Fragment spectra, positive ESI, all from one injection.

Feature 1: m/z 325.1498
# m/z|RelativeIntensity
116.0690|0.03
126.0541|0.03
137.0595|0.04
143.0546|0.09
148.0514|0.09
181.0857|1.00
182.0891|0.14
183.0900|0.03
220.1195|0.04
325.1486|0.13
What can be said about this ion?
Ion formula probably C14H21N4O5+. Retention time: 2.5 min.
Peak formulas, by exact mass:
325.1486 = C14H21N4O5+ precursor
181.0857 = C10H13O3+

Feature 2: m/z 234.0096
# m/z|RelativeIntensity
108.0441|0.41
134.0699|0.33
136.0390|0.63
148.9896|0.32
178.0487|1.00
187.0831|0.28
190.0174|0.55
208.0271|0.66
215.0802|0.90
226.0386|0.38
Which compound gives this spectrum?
No formula scored well. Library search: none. Retention time: 2.0 min.

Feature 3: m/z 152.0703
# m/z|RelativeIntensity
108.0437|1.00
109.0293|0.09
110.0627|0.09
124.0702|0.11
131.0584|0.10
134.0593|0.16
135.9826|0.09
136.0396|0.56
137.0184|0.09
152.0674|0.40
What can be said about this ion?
Likely formula C8H9NO2 ([M+H]+, ion C8H10NO2+). Retention time: 1.5 min.
Peak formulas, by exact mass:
136.0396 = C7H6NO2+ (CH4 lost)
134.0593 = C8H8NO+ (H2O lost)
108.0437 = C6H6NO+ (C2H4O lost)

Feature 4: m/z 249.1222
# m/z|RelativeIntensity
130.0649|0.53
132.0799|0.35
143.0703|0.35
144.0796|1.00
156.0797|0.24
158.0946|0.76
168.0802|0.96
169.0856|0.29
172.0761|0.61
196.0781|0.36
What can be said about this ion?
Likely formula C13H16N2O3 ([M+H]+, ion C13H17N2O3+). Retention time: 1.2 min.
Peak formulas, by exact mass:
168.0802 = C12H10N+ (CH7NO3 lost)
158.0946 = C11H12N+ (C2H5NO3 lost)
156.0797 = C11H10N+ (C2H7NO3 lost)
144.0796 = C10H10N+
143.0703 = C7H11O3+
132.0799 = C9H10N+
130.0649 = C9H8N+
Possible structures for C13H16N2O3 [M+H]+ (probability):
0.25 2-amino-3-[2-(2-hydroxyethyl)-1H-indol-3-yl]propanoic acid, NC(Cc1c(CCO)[nH]c2ccccc12)C(=O)O
0.06 NC(CC12COCC1Nc1ccccc12)C(=O)O
0.04 NC(CC12CCOC1Nc1ccccc12)C(=O)O
0.04 NC(CC12OCCC1Nc1ccccc12)C(=O)O
0.61 something else

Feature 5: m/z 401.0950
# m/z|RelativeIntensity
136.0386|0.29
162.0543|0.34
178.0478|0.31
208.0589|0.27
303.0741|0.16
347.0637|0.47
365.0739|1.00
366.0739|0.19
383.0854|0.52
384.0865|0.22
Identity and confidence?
Ion formula probably C17H16F3N2O6+. Retention time: 2.0 min.
Peak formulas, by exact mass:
383.0854 = C17H14F3N2O5+ (H2O lost)
365.0739 = C17H12F3N2O4+ (2 H2O lost)
347.0637 = C17H10F3N2O3+ (3 H2O lost)
208.0589 = C10H10NO4+
178.0478 = C7H7F3NO+
136.0386 = C7H6NO2+

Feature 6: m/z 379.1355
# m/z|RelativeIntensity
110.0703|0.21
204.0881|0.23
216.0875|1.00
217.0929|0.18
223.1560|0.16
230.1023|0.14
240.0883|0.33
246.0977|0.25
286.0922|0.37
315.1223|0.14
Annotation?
Likely formula C15H18N6O6 ([M+H]+, ion C15H19N6O6+). A better scan would help confirm this. Retention time: 2.5 min.
Peak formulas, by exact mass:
286.0922 = C13H12N5O3+ (C2H7NO3 lost)
216.0875 = C10H10N5O+
110.0703 = C5H8N3+
Possible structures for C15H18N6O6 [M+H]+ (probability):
0.18 COC(=O)NC(C(=O)O)C(O)Cc1c(C)nc2n(C)c3nc[nH]c3c(=O)n12 (in silico)
0.82 something else

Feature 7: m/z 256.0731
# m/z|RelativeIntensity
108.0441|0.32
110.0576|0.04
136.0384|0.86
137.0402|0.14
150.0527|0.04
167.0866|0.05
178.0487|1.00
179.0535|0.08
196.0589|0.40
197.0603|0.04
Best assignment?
Formula candidates: C11H15NO4P+ (61% of fragment height). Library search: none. Retention time: 2.0 min.

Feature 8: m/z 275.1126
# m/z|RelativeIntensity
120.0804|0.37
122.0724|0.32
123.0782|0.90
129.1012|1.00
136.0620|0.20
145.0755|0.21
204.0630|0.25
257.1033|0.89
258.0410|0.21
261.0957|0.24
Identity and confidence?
Ion formula probably C13H15N4O3+. Retention time: 0.8 min.

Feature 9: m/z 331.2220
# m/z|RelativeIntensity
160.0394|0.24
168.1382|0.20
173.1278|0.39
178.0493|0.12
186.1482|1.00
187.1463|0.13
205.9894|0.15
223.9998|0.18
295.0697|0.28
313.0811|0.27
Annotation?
By mass alone: 168.1382 C10H18NO+. Formula candidates: C16H31N2O5+ (49% of fragment height). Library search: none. Retention time: 2.3 min.

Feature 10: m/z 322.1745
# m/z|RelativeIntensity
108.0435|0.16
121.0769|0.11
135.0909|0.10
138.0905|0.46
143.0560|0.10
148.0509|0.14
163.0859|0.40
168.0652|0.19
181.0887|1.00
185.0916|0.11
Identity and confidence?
By mass alone: 168.0652 C8H10NO3+, 135.0909 C8H11N2+. Formula candidates: C16H24N3O4+ (76% of fragment height). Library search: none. Retention time: 2.6 min.

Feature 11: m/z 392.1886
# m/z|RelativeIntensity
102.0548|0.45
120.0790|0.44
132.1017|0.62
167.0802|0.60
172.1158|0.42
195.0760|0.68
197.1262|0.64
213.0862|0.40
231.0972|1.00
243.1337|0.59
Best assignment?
By mass alone: 132.1017 C6H14NO2+, 102.0548 C4H8NO2+. No formula scored well. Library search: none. Retention time: 1.4 min.

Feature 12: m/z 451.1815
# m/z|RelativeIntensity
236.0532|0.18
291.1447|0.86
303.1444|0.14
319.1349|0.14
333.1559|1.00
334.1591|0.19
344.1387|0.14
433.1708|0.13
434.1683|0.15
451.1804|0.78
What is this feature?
Precursor loses H2O to 433.1708. Formula candidates: C20H27N4O8+ (87% of fragment height). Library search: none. Retention time: 2.5 min.

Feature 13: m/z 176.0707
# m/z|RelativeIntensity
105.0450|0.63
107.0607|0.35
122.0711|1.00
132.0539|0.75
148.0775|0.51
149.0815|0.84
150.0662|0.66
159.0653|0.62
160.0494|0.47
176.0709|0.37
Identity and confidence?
Ion formula probably C10H10NO2+. May be an in-source fragment. Some main peaks are unassigned, so the spectrum may be mixed. Retention time: 0.6 min.

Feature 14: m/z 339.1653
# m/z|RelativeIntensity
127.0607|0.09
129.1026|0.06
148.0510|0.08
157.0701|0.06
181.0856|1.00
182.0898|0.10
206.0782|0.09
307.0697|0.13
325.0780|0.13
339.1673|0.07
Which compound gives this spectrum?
Ion formula probably C15H23N4O5+. A better scan would help confirm this. Retention time: 2.7 min.
Peak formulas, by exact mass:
339.1673 = C15H23N4O5+ precursor
181.0856 = C10H13O3+
129.1026 = C6H13N2O+
127.0607 = C4H7N4O+

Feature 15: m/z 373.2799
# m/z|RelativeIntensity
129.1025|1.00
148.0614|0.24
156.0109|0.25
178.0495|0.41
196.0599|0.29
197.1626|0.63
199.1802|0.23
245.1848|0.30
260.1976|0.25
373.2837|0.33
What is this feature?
Ion formula probably C18H37N4O4+. Retention time: 2.3 min.
Peak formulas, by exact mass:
373.2837 = C18H37N4O4+ precursor
245.1848 = C12H25N2O3+
199.1802 = C11H23N2O+
197.1626 = C11H21N2O+
196.0599 = C9H10NO4+
178.0495 = C9H8NO3+
148.0614 = C8H8N2O+•
129.1025 = C6H13N2O+
Possible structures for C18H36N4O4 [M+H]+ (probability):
0.09 Ile-Lys-Leu, CCC(C)C(N)C(=O)NC(CCCCN)C(=O)NC(CC(C)C)C(=O)O
0.07 Leu-Lys-Leu, CC(C)CC(N)C(=O)NC(CCCCN)C(=O)NC(CC(C)C)C(=O)O
0.05 Lys-Ile-Ile, CCC(C)C(NC(=O)C(NC(=O)C(N)CCCCN)C(C)CC)C(=O)O
0.05 Lys-Ile-Leu, CCC(C)C(NC(=O)C(N)CCCCN)C(=O)NC(CC(C)C)C(=O)O
0.05 Ile-Lys-Ile, CCC(C)C(N)C(=O)NC(CCCCN)C(=O)NC(C(=O)O)C(C)CC
0.69 something else

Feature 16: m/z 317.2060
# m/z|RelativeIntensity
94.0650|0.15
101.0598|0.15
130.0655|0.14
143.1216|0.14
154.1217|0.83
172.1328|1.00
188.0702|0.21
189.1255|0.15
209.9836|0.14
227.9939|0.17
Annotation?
Ion formula probably C15H29N2O5+. A better scan would help confirm this. Retention time: 1.3 min.

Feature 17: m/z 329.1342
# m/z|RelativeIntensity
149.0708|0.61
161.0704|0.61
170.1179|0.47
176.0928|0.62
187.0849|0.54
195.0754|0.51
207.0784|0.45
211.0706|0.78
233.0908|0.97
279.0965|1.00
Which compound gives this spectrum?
Probably not a sample metabolite as such: calcium adduct ion, CaC10H27NO8+. Retention time: 2.7 min.

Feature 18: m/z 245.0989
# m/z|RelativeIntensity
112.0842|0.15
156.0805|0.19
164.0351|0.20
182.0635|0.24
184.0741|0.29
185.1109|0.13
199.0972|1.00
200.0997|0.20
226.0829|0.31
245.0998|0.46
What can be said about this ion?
No formula scored well. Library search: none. Retention time: 1.3 min.

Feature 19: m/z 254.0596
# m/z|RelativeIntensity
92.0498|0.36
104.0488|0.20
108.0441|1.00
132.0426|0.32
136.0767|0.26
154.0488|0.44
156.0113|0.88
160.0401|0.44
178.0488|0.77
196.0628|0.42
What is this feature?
Likely formula C10H11N3O3S ([M+H]+, ion C10H12N3O3S+). Retention time: 1.3 min.
Peak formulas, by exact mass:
178.0488 = C9H8NO3+ (CH4N2S lost)
156.0113 = C6H6NO2S+ (C4H6N2O lost)
154.0488 = C7H8NO3+
108.0441 = C6H6NO+
104.0488 = C7H6N+
92.0498 = C6H6N+

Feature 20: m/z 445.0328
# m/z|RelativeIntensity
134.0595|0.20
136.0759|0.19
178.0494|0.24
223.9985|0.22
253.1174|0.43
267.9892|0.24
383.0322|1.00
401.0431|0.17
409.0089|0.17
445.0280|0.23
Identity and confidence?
Precursor loses CO2 to 401.0431. By mass alone: 136.0759 C8H10NO+. No formula scored well. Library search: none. Retention time: 2.1 min.

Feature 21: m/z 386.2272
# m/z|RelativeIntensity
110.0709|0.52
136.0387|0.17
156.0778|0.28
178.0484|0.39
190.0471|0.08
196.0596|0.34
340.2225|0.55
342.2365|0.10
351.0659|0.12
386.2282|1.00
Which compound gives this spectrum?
Precursor loses CO2 to 342.2365, CH2O2 to 340.2225. No formula scored well. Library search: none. Retention time: 2.2 min.

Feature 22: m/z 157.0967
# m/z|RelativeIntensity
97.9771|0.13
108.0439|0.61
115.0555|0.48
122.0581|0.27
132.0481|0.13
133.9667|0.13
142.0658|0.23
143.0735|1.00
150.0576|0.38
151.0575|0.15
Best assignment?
Ion formula probably C7H13N2O2+. Some main peaks are unassigned, so the spectrum may be mixed. Retention time: 2.3 min.

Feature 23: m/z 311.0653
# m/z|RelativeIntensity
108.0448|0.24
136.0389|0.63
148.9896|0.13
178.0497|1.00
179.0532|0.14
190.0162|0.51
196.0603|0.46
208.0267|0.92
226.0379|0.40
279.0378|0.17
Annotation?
Probably not a sample metabolite as such: calcium adduct ion, CaC12H17NO6+. Retention time: 1.9 min.

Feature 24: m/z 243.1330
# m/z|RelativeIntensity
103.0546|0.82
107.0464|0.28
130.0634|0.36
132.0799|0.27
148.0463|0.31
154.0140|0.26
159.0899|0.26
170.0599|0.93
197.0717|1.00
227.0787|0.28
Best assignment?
No formula scored well. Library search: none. Retention time: 2.6 min.

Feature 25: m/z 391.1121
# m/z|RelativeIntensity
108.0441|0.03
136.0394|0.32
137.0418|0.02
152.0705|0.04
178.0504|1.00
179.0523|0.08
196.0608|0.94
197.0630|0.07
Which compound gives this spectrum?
Composition C18H19N2O8+; not identified further. Retention time: 1.8 min.
Peak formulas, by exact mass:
196.0608 = C9H10NO4+
152.0705 = C8H10NO2+
136.0394 = C7H6NO2+

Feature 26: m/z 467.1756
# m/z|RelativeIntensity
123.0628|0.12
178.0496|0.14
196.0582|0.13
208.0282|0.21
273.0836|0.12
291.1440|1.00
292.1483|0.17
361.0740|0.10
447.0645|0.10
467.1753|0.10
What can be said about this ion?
Likely formula C20H26N4O9 ([M+H]+, ion C20H27N4O9+). A better scan would help confirm this. Retention time: 1.8 min.
Peak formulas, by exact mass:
467.1753 = C20H27N4O9+ precursor
291.1440 = C14H19N4O3+
273.0836 = C11H15NO7+•
178.0496 = C9H8NO3+

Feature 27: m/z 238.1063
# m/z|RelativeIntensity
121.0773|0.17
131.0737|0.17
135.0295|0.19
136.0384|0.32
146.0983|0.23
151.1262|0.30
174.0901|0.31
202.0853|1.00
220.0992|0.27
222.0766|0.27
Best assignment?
Likely formula C12H15NO4 ([M+H]+, ion C12H16NO4+). Retention time: 1.3 min.

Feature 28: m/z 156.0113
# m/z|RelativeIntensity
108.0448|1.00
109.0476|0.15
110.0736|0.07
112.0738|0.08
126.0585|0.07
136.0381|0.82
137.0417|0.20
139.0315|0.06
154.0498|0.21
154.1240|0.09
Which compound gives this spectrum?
By mass alone: 108.0448 C6H6NO+. No formula scored well. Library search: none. Retention time: 0.6 min.

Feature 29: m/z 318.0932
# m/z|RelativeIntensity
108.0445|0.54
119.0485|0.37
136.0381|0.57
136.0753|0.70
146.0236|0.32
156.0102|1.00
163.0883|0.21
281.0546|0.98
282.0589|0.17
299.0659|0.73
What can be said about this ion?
By mass alone: 108.0445 C6H6NO+. No formula scored well. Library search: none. Retention time: 2.7 min.

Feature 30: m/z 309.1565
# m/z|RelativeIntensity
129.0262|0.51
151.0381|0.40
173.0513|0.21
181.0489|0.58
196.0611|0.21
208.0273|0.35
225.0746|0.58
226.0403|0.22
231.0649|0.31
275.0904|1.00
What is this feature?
No formula scored well. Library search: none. Retention time: 2.2 min.

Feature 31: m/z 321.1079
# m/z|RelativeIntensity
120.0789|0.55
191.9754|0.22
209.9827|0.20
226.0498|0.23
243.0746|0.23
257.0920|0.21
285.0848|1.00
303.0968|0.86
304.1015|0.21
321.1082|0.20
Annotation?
Ion formula probably C15H17N2O6+. A better scan would help confirm this. Retention time: 1.2 min.
Peak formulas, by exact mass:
321.1082 = C15H17N2O6+ precursor
303.0968 = C15H15N2O5+ (H2O lost)
285.0848 = C15H13N2O4+ (2 H2O lost)
257.0920 = C14H13N2O3+ (CH2O2 + H2O lost)
243.0746 = C13H11N2O3+ (C2H6O3 lost)
226.0498 = C13H8NO3+ (C2H9NO3 lost)

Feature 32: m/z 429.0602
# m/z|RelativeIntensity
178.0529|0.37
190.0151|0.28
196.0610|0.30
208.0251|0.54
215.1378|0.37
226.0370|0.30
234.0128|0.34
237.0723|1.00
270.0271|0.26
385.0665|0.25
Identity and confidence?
No formula scored well. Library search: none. Retention time: 1.7 min.

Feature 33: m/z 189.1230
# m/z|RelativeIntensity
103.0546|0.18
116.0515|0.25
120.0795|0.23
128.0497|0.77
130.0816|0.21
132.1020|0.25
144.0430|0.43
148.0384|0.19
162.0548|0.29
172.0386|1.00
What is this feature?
Ion formula probably C8H17N2O3+. Some main peaks are unassigned, so the spectrum may be mixed. Retention time: 0.7 min.

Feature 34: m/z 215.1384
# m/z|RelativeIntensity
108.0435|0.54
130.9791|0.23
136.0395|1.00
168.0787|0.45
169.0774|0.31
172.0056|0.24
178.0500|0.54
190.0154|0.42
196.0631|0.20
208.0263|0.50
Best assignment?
Ion formula probably C10H19N2O3+. May be an in-source fragment. Some main peaks are unassigned, so the spectrum may be mixed. Retention time: 2.4 min.

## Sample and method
The study covers: Homo sapiens, Rattus norvegicus
Mass spectrometer: maXis
Preparation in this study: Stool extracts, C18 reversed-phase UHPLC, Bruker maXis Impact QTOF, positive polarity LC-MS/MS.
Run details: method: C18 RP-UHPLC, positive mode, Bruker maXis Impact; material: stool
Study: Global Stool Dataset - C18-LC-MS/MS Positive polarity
